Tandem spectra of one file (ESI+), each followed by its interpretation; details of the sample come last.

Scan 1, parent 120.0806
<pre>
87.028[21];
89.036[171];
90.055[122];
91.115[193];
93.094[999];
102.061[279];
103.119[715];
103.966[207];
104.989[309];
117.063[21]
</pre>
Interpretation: Best ion formula, uncertain: C8H10N+. This scan alone may not settle the call. Much of the strong signal is not assigned to this ion. Retention time: 7.9 min.

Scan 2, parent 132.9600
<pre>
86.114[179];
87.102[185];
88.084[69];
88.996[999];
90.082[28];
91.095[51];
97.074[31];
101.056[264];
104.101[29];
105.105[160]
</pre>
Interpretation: Likely inorganic or metal-containing ion. This scan alone may not settle the call. Retention time: 8.1 min.

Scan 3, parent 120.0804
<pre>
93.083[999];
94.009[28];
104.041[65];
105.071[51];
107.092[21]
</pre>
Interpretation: Best ion formula, uncertain: C8H10N+. This scan alone may not settle the call. Much of the strong signal is not assigned to this ion. Retention time: 8.2 min.

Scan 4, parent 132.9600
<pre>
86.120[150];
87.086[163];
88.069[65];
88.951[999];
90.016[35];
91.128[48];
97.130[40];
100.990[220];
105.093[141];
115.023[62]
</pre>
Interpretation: Likely inorganic or metal-containing ion. This scan alone may not settle the call. Retention time: 8.0 min.

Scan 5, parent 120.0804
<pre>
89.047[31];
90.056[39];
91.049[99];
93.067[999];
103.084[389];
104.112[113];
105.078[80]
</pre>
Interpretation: Best ion formula, uncertain: C8H10N+. Much of the strong signal is not assigned to this ion. Retention time: 8.2 min.

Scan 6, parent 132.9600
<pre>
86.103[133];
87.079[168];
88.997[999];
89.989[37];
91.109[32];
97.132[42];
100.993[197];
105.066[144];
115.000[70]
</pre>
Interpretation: Likely inorganic or metal-containing ion. This scan alone may not settle the call. Retention time: 7.9 min.

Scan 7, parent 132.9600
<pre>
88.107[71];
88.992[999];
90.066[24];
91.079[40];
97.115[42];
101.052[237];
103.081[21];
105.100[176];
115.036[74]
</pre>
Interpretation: Likely inorganic or metal-containing ion. This scan alone may not settle the call. Retention time: 8.1 min.

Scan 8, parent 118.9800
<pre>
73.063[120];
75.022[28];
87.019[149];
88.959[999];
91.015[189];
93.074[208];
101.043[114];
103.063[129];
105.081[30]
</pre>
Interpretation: Likely inorganic or metal-containing ion. This scan alone may not settle the call. Retention time: 7.9 min.

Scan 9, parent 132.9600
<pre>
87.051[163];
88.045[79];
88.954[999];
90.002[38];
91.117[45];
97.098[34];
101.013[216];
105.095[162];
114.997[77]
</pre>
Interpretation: Likely inorganic or metal-containing ion. This scan alone may not settle the call. Retention time: 7.9 min.

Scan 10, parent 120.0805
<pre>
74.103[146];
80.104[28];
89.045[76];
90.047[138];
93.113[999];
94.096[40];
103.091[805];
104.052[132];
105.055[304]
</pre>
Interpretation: Best ion formula, uncertain: C8H10N+. This scan alone may not settle the call. Much of the strong signal is not assigned to this ion. Retention time: 7.9 min.

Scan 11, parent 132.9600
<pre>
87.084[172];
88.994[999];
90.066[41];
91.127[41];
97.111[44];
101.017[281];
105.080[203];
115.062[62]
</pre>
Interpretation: Likely inorganic or metal-containing ion. This scan alone may not settle the call. Retention time: 8.1 min.

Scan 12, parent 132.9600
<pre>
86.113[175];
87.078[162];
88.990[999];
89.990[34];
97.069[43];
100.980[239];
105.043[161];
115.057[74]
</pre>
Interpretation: Likely inorganic or metal-containing ion. This scan alone may not settle the call. Retention time: 8.0 min.

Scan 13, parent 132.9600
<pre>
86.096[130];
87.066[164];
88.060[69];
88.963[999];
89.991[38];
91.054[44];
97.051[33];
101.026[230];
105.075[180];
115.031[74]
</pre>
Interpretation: Likely inorganic or metal-containing ion. This scan alone may not settle the call. Retention time: 7.9 min.

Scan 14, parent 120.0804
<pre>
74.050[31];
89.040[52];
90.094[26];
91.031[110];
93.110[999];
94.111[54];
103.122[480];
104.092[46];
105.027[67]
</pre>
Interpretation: Best ion formula, uncertain: C8H10N+. This scan alone may not settle the call. Much of the strong signal is not assigned to this ion. Retention time: 8.0 min.

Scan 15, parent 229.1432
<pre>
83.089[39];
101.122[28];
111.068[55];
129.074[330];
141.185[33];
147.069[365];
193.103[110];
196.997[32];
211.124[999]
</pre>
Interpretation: The ion is C12H21O4+. This scan alone may not settle the call. Much of the strong signal is not assigned to this ion. Retention time: 7.9 min.

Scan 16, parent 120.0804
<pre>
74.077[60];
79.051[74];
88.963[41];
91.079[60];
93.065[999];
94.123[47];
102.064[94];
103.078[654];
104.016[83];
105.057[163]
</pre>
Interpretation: The ion is C8H10N+. This scan alone may not settle the call. Much of the strong signal is not assigned to this ion. Retention time: 8.0 min.

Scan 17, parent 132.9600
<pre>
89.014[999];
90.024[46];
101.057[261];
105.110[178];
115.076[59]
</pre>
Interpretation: Likely inorganic or metal-containing ion. This scan alone may not settle the call. Retention time: 8.2 min.

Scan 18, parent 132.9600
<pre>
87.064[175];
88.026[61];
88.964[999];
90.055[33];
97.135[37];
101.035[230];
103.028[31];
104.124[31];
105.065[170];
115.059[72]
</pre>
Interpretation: Likely inorganic or metal-containing ion. This scan alone may not settle the call. Retention time: 8.1 min.

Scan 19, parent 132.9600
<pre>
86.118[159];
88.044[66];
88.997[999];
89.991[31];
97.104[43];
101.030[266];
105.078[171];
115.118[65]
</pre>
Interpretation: Likely inorganic or metal-containing ion. This scan alone may not settle the call. Retention time: 8.2 min.

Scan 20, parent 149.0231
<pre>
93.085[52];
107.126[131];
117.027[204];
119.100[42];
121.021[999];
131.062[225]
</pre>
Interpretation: Best ion formula, uncertain: C8H5O3+. This scan alone may not settle the call. Much of the strong signal is not assigned to this ion. Retention time: 7.9 min.

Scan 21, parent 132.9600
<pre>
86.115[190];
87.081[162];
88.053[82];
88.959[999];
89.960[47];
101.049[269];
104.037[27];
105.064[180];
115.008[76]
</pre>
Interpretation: Likely inorganic or metal-containing ion. This scan alone may not settle the call. Retention time: 8.0 min.

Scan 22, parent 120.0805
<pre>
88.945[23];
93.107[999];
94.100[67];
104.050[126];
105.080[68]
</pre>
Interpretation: The ion is C8H10N+. This scan alone may not settle the call. Much of the strong signal is not assigned to this ion. Retention time: 8.0 min.

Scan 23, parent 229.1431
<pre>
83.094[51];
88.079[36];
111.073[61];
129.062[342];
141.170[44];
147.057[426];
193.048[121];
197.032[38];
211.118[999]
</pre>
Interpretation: Best ion formula, uncertain: C12H21O4+. This scan alone may not settle the call. Much of the strong signal is not assigned to this ion. Retention time: 7.9 min.

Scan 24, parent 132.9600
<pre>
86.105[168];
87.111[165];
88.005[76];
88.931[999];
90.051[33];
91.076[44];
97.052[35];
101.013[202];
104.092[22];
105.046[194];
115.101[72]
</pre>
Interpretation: Likely inorganic or metal-containing ion. This scan alone may not settle the call. Retention time: 8.0 min.

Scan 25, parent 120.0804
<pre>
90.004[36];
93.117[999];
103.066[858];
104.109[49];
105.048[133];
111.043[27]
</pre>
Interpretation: Best ion formula, uncertain: C8H10N+. This scan alone may not settle the call. Much of the strong signal is not assigned to this ion. Retention time: 8.1 min.

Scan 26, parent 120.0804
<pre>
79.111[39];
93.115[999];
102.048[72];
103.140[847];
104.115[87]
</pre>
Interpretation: Best ion formula, uncertain: C8H10N+. This scan alone may not settle the call. Much of the strong signal is not assigned to this ion. Retention time: 8.0 min.

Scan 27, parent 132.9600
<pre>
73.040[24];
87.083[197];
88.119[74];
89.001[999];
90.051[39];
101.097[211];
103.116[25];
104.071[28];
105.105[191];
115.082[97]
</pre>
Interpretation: Likely inorganic or metal-containing ion. This scan alone may not settle the call. Retention time: 8.0 min.

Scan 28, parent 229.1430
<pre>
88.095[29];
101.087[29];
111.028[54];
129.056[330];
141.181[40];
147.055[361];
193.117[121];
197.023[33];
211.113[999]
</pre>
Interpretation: Best ion formula, uncertain: C12H21O4+. This scan alone may not settle the call. Much of the strong signal is not assigned to this ion. Retention time: 7.9 min.

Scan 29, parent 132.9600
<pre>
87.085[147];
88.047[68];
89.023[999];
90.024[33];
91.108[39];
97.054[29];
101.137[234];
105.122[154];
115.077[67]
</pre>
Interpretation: Likely inorganic or metal-containing ion. This scan alone may not settle the call. Retention time: 8.0 min.

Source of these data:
Organism: Homo sapiens
Acquired on: LTQ Orbitrap Velos (Thermo Scientific)
Preparation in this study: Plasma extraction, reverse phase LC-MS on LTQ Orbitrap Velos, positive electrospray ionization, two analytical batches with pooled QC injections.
Material: maternal plasma
Dataset: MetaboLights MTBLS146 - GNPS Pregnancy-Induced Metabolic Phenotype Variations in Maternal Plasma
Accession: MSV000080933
